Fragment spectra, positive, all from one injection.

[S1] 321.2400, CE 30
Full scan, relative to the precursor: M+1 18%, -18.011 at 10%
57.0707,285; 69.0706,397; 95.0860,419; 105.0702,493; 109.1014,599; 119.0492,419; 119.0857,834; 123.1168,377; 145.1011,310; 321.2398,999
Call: Tentative composition C18H34NaO3+. This spectrum alone may not be enough to confirm it. RT = 7.8 min.
Peaks:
57.0707 = C4H9+
69.0706 = C5H9+
95.0860 = C7H11+
105.0702 = C8H9+
109.1014 = C8H13+
119.0857 = C9H11+
145.1011 = C11H13+
321.2398 = precursor

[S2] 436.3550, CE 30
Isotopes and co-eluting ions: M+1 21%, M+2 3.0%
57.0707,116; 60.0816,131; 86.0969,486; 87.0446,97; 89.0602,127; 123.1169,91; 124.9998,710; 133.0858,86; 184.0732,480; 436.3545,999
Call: Likely formula C23H50NO4P ([M+H]+, ion C23H51NO4P+). RT = 8.1 min.
Ranked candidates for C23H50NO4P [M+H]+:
2-[hydroxy(octadecoxy)phosphoryl]oxyethyl-trimethylazanium, CCCCCCCCCCCCCCCCCCOP(=O)([O-])OCC[N+](C)(C)C, p=0.48
other, p=0.52
Peaks:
57.0707 = C4H9+
60.0816 = C3H10N+
86.0969 = C5H12N+
124.9998 = C2H6O4P+
184.0732 = C5H15NO4P+
436.3545 = precursor

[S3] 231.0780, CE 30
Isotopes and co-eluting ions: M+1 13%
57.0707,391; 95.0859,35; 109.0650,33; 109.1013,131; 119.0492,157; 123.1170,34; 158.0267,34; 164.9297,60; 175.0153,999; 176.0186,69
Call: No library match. No formula scored well. Neutral losses: C4H8 to 175.0153. Low-mass fragments fit 109.1013 C8H13+. RT = 8.0 min

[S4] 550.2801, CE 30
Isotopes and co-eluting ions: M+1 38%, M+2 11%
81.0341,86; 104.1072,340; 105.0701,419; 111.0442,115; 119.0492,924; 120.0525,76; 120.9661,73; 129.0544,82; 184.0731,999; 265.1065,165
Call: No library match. No formula scored well. Low-mass fragments fit 111.0442 C6H7O2+, 105.0701 C8H9+, 104.1072 C5H14NO+, 81.0341 C5H5O+. RT = 8.2 min

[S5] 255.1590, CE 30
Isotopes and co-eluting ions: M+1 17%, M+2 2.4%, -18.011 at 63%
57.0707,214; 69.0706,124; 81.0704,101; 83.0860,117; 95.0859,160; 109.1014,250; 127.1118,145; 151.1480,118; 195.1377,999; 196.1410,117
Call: Likely formula C14H22O4 ([M+H]+, ion C14H23O4+). RT = 8.0 min.
Peaks:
57.0707 = C4H9+
69.0706 = C5H9+
81.0704 = C6H9+
83.0860 = C6H11+
95.0859 = C7H11+
109.1014 = C8H13+
127.1118 = C8H15O+
151.1480 = C11H19+
195.1377 = C12H19O2+ loss of C2H4O2

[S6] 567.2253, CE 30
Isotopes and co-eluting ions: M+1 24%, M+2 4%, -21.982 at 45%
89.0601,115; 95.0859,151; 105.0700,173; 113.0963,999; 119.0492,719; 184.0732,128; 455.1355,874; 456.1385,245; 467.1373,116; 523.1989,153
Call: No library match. No formula scored well. Low-mass fragments fit 113.0963 C7H13O+, 105.0700 C8H9+, 95.0859 C7H11+, 89.0601 C4H9O2+. RT = 8.0 min

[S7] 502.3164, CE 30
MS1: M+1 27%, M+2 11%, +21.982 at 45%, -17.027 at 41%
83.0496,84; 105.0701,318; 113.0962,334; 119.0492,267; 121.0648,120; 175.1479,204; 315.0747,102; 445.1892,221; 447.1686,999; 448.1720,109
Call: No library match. No formula scored well. Low-mass fragments fit 121.0648 C8H9O+, 113.0962 C7H13O+, 105.0701 C8H9+, 83.0496 C5H7O+. RT = 8.2 min

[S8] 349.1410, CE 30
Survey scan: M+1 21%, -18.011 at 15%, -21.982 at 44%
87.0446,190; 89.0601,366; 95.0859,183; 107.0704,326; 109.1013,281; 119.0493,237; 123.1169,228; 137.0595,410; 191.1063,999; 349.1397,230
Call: Likely formula C20H22O4 ([M+Na]+, ion C20H22NaO4+). Another ion of the same compound would help confirm this. RT = 8.1 min.
Peaks:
87.0446 = C4H7O2+
95.0859 = C7H11+
107.0704 = C4H11O3+
109.1013 = C8H13+
119.0493 = C8H7O+
137.0595 = C8H9O2+
191.1063 = C12H15O2+
349.1397 = precursor

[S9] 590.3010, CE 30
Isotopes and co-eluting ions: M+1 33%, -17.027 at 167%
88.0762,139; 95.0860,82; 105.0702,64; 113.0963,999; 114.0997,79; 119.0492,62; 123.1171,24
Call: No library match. Tentative formulas, best first: C24H48NO15+, score 0.77. If C24H48NO15+: fragments: 119.0492 C8H7O+, 113.0963 C7H13O+, 105.0702 C8H9+, 95.0860 C7H11+. RT = 7.8 min

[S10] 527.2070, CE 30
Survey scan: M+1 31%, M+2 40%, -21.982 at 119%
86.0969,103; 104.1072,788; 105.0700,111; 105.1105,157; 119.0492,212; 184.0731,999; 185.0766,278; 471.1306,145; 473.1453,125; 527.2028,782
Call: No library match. No formula scored well. Low-mass fragments fit 105.0700 C8H9+, 104.1072 C5H14NO+, 86.0969 C5H12N+. RT = 8.0 min

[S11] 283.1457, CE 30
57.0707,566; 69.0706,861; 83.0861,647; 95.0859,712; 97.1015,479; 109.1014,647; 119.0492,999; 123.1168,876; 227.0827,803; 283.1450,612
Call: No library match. No formula scored well. Neutral losses: C4H8 to 227.0827. Low-mass fragments fit 109.1014 C8H13+, 97.1015 C7H13+, 95.0859 C7H11+, 83.0861 C6H11+, 69.0706 C5H9+. The spectrum may be mixed. RT = 8.1 min

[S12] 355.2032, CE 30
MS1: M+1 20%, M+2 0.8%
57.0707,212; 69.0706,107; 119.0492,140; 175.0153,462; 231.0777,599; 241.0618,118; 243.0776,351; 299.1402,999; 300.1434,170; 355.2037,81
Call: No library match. No formula scored well. Neutral losses: C4H8 to 299.1402. Low-mass fragments fit 69.0706 C5H9+. RT = 8.2 min

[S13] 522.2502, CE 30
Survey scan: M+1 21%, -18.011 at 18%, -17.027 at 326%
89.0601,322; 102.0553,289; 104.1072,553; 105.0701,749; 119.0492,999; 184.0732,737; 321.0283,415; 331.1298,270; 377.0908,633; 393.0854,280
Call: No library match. No formula scored well. Low-mass fragments fit 105.0701 C8H9+, 104.1072 C5H14NO+, 102.0553 C4H8NO2+, 89.0601 C4H9O2+. RT = 8.1 min

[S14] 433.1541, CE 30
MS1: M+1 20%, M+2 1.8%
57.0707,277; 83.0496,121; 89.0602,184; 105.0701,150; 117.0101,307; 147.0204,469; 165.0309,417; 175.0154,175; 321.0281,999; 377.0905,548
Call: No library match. No formula scored well. Low-mass fragments fit 105.0701 C8H9+, 89.0602 C4H9O2+, 83.0496 C5H7O+. RT = 8.1 min

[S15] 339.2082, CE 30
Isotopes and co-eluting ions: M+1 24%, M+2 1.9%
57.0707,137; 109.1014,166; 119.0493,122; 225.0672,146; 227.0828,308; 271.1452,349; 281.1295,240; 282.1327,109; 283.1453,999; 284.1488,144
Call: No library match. No formula scored well. Neutral losses: C4H8 to 283.1453, C5H8 to 271.1452. Low-mass fragments fit 109.1014 C8H13+. RT = 8.0 min

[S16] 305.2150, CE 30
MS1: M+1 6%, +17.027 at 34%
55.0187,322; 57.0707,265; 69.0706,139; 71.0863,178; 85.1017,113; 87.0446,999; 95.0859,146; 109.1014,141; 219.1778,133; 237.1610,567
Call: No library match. No formula scored well. Low-mass fragments fit 95.0859 C7H11+, 87.0446 C4H7O2+, 85.1017 C6H13+, 71.0863 C5H11+, 69.0706 C5H9+. RT = 7.8 min

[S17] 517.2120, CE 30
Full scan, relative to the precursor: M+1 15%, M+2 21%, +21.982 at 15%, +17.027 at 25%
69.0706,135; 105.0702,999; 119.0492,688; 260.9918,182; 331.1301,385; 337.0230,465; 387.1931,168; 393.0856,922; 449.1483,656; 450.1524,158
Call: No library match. No formula scored well. Low-mass fragments fit 105.0702 C8H9+, 69.0706 C5H9+. RT = 7.9 min

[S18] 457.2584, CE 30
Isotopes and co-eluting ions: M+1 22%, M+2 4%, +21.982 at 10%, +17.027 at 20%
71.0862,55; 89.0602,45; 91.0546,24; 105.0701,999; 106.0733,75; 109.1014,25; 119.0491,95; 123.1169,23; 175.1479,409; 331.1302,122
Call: Tentative composition C27H37O6+. RT = 8.1 min.
Peaks:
71.0862 = C5H11+
105.0701 = C8H9+
119.0491 = C8H7O+
175.1479 = C13H19+

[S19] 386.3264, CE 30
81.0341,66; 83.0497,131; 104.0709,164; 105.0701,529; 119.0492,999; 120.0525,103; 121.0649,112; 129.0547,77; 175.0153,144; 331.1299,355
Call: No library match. No formula scored well. Low-mass fragments fit 129.0547 C6H9O3+, 121.0649 C8H9O+, 105.0701 C8H9+, 104.0709 C4H10NO2+, 83.0497 C5H7O+, 81.0341 C5H5O+. The spectrum may be mixed. RT = 8.2 min

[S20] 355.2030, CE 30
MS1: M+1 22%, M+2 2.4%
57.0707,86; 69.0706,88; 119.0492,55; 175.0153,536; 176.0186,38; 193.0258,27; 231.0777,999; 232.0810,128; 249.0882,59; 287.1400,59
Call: Tentative composition C19H32O4P+. RT = 7.8 min.
Peaks:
57.0707 = C4H9+
69.0706 = C5H9+
119.0492 = C8H7O+
175.0153 = C6H8O4P+
231.0777 = C10H16O4P+

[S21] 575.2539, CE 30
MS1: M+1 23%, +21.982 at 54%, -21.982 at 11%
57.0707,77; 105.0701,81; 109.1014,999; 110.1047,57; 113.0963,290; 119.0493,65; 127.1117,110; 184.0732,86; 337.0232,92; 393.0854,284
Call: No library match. No formula scored well. Low-mass fragments fit 127.1117 C8H15O+, 113.0963 C7H13O+, 109.1014 C8H13+, 105.0701 C8H9+. RT = 8.2 min

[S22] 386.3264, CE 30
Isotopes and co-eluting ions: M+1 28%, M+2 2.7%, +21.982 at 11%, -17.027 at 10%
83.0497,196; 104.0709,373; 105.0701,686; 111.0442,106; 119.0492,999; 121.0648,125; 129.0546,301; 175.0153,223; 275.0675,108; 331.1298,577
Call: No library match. No formula scored well. Low-mass fragments fit 129.0546 C6H9O3+, 121.0648 C8H9O+, 111.0442 C6H7O2+, 105.0701 C8H9+, 104.0709 C4H10NO2+, 83.0497 C5H7O+. RT = 8.0 min

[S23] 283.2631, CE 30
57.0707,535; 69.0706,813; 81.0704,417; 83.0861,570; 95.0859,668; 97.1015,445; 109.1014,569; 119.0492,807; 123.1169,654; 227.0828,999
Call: Likely formula C18H34O2 ([M+H]+, ion C18H35O2+). The spectrum may be mixed. RT = 8.1 min.
Peaks:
57.0707 = C4H9+
69.0706 = C5H9+
81.0704 = C6H9+
83.0861 = C6H11+
95.0859 = C7H11+
97.1015 = C7H13+
109.1014 = C8H13+

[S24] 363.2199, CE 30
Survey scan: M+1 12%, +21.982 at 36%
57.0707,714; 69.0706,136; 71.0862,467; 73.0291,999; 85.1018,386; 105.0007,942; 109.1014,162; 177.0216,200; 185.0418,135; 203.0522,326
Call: Likely formula C18H34O5S ([M+H]+, ion C18H35O5S+). RT = 7.8 min.
Peaks:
57.0707 = C4H9+
69.0706 = C5H9+
71.0862 = C5H11+
73.0291 = C3H5O2+
85.1018 = C6H13+
105.0007 = C3H5O2S+
109.1014 = C8H13+
177.0216 = C6H9O4S+

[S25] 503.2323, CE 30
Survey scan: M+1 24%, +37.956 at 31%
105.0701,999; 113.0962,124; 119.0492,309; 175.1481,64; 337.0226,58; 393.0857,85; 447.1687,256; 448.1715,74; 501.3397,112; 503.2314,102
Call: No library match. No formula scored well. Low-mass fragments fit 113.0962 C7H13O+, 105.0701 C8H9+. RT = 8.1 min

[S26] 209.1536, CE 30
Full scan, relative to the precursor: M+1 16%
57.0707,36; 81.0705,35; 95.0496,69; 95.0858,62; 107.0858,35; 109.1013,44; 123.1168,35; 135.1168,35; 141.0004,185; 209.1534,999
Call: Likely formula C13H20O2 ([M+H]+, ion C13H21O2+). RT = 7.9 min.
Peaks:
57.0707 = C4H9+
81.0705 = C6H9+
95.0496 = C6H7O+
95.0858 = C7H11+
107.0858 = C8H11+
109.1013 = C8H13+
135.1168 = C10H15+ loss of C3H6O2
209.1534 = precursor

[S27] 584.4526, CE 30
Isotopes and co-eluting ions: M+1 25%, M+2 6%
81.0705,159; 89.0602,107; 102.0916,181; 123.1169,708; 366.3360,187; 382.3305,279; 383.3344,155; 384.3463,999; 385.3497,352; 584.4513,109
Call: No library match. No formula scored well. Low-mass fragments fit 102.0916 C5H12NO+, 89.0602 C4H9O2+, 81.0705 C6H9+. RT = 7.9 min

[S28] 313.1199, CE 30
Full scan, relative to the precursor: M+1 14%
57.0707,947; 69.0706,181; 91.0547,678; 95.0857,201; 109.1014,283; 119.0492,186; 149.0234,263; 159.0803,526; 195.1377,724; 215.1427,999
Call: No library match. No formula scored well. Neutral losses: H3PO4 to 215.1427. Low-mass fragments fit 109.1014 C8H13+, 95.0857 C7H11+, 91.0547 C7H7+, 69.0706 C5H9+. RT = 7.8 min

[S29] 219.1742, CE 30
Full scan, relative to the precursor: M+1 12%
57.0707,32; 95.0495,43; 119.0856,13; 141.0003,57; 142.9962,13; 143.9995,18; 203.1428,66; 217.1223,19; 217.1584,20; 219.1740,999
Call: Tentative composition C15H23O+. RT = 8.2 min.
Peaks:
57.0707 = C4H9+
95.0495 = C6H7O+
119.0856 = C9H11+
203.1428 = C14H19O+ loss of CH4
219.1740 = precursor

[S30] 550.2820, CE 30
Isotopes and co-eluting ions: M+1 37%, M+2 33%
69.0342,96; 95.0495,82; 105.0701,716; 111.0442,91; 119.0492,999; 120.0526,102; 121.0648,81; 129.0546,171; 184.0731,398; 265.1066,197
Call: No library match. No formula scored well. Low-mass fragments fit 129.0546 C6H9O3+, 121.0648 C8H9O+, 111.0442 C6H7O2+, 105.0701 C8H9+, 95.0495 C6H7O+, 69.0342 C4H5O+. RT = 8.1 min

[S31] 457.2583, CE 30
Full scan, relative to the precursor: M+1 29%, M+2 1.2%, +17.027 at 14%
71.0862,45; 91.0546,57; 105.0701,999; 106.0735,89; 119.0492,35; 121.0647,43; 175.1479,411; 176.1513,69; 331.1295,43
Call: Tentative composition C27H37O6+. RT = 8.2 min.
Peaks:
71.0862 = C5H11+
91.0546 = C7H7+
105.0701 = C8H9+
121.0647 = C8H9O+
175.1479 = C13H19+

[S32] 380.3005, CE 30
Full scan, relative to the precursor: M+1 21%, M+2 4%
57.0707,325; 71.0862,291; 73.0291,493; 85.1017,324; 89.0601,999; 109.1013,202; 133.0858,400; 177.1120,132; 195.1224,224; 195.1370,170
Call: Likely formula C19H38O6 ([M+NH4]+, ion C19H42NO6+). RT = 8.0 min.
Peaks:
57.0707 = C4H9+
71.0862 = C5H11+
73.0291 = C3H5O2+
85.1017 = C6H13+
89.0601 = C4H9O2+
109.1013 = C8H13+
133.0858 = C6H13O3+
177.1120 = C8H17O4+
195.1224 = C8H19O5+

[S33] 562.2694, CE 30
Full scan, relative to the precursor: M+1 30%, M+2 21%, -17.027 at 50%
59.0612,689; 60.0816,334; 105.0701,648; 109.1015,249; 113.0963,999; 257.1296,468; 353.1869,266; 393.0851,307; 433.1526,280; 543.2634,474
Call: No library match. No formula scored well. Low-mass fragments fit 113.0963 C7H13O+, 109.1015 C8H13+, 105.0701 C8H9+. RT = 7.9 min

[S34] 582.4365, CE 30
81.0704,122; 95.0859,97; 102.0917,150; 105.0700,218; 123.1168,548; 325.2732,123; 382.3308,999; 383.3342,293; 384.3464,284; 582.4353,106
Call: Tentative composition C33H60NO7+. The spectrum may be mixed. RT = 8.2 min

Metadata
Source: Cricetulus griseus
Instrument: Thermo Q Exactive Orbitrap
Study design: Lipidomics of Golgi membrane from Chinese hamster ovary cells to detect short acyl chain phosphatidylcholines. The finding suggests how short phosphatidic acid and diacylglycerol could be generated for COPI vesicle fission. Only one run is present, so there is no comparison.
Material: Golgi membrane from CHO cells
Extract: acidified chloroform/methanol (1:2)
Run details: chromatography: Reversed phase; ACQUITY BEH C8 column (2.1 × 100 mm, 1.7 µm); Golgi membrane sample
Dataset: Analysis of short chain phosphatidylcholine (PC) on the Golgi membrane
